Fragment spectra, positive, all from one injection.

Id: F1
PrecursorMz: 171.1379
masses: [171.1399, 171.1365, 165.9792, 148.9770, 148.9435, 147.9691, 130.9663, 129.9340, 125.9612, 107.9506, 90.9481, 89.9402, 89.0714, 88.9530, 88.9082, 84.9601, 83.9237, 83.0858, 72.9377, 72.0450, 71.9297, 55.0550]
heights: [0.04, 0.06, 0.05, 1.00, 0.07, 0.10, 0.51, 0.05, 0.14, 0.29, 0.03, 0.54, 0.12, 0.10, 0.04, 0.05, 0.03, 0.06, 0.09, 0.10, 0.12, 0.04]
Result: Ion formula probably C10H19O2+. The call may need more than this one scan. Much of the strong signal is not assigned to this ion. Retention time: 13 s.

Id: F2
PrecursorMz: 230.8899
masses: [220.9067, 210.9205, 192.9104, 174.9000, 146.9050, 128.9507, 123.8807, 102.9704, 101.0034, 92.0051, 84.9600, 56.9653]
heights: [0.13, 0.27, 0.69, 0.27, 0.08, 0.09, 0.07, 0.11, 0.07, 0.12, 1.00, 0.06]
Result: Reads as inorganic or metal-containing ion. Retention time: 14 s.

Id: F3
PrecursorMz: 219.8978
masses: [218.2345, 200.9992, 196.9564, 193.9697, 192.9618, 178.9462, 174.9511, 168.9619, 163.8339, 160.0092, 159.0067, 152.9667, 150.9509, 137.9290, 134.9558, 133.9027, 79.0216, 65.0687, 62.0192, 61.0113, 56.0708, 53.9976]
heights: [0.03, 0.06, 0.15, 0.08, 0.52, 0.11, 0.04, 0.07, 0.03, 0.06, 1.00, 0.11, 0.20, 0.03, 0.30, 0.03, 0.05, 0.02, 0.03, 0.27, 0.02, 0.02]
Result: Reads as inorganic or metal-containing ion. A better scan would help confirm this. Retention time: 16 s.

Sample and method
MS platform: LTQ Orbitrap
Study design: A set of pure natural compounds isolated from various plant species by a company, run as standards for MS/MS spectral library building. No experimental comparison is designed.
Preparation in this study: Pure compounds analysed by LC-MS/MS on an LTQ Orbitrap in positive ion mode.
Sample metadata: run type: standard; material: pure plant-isolated natural compound; method: LTQ Orbitrap, positive mode
Project: MSMS-Chooser-[PF078-Stds-01]
